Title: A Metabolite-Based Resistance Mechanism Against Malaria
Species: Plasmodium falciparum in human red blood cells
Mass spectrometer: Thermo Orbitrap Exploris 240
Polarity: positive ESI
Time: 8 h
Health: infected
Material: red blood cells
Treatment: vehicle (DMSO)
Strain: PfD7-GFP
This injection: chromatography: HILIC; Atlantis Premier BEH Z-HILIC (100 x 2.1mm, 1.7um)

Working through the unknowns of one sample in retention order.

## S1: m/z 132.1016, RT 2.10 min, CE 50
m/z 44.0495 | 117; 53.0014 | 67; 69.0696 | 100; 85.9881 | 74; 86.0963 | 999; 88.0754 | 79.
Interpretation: Likely Leucine, CC(C)CC(N)C(=O)O or a close isomer (C6H13NO2, [M+H]+). Class: Carboxylic acids and derivatives. Estimated probability 0.81.
Candidates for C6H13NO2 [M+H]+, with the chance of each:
- Leucine, CC(C)CC(N)C(=O)O: 0.81
- none of these: 0.19
Peaks:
- 44.0495 = C2H6N+ loss of C4H8O2
- 53.0014 = C3HO+ loss of C3H13NO
- 69.0696 = C5H9+ loss of CH5NO2
- 86.0963 = C5H12N+ loss of CH2O2
- 88.0754 = C4H10NO+ loss of C2H4O

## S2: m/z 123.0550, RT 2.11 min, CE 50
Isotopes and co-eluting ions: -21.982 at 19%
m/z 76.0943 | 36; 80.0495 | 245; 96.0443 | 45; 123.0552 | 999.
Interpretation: Tentatively Nicotinamide, NC(=O)c1cccnc1 (C6H6N2O, [M+H]+). Estimated probability 0.60.
Candidates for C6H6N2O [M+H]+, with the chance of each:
- Nicotinamide, NC(=O)c1cccnc1: 0.60
- Isonicotinamide, NC(=O)c1ccncc1: 0.13
- none of these: 0.27
Peaks:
- 80.0495 = C5H6N+ loss of HNCO
- 96.0443 = C5H6NO+ loss of HCN
- 123.0552 = C6H7N2O+ precursor

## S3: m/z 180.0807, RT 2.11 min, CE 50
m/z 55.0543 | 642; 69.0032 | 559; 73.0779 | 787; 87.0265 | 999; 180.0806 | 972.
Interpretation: Ion formula probably C13H10N+. Possibly formed in the source. Some main peaks are unassigned, so the spectrum may be mixed.

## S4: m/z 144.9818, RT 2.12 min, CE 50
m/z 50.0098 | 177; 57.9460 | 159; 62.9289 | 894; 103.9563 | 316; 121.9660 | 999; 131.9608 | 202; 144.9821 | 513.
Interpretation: Likely inorganic or metal-containing ion. A better scan would help confirm this. Estimated probability 0.78.

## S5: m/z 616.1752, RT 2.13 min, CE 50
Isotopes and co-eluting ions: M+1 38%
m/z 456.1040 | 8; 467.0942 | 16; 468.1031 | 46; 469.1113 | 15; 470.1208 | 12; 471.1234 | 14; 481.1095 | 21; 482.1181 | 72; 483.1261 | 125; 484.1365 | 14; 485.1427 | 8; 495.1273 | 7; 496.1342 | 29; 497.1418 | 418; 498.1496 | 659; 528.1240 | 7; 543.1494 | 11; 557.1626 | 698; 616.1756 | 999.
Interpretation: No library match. Tentative formulas, best first: C24H36NNaO14P+ 0.34.

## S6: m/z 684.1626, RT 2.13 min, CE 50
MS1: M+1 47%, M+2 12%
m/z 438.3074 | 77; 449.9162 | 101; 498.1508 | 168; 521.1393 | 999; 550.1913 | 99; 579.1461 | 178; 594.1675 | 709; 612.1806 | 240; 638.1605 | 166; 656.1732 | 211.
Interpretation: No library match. Tentative formulas, best first: C24H35N3O18P+ 0.10.

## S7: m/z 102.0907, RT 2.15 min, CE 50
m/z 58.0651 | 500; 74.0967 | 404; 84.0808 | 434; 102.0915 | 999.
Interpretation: Ion formula probably C5H12NO+. Estimated probability 0.83. The spectrum may be mixed.
Peaks:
- 58.0651 = C3H8N+ loss of C2H4O
- 74.0967 = C4H12N+ loss of CO
- 84.0808 = C5H10N+ loss of H2O
- 102.0915 = C5H12NO+ precursor

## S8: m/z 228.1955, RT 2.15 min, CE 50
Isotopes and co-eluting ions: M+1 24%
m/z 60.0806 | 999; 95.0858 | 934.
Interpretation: The ion is C13H26NO2+. A better scan would help confirm this. Estimated probability 0.97.
Peaks:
- 60.0806 = C3H10N+
- 95.0858 = C7H11+
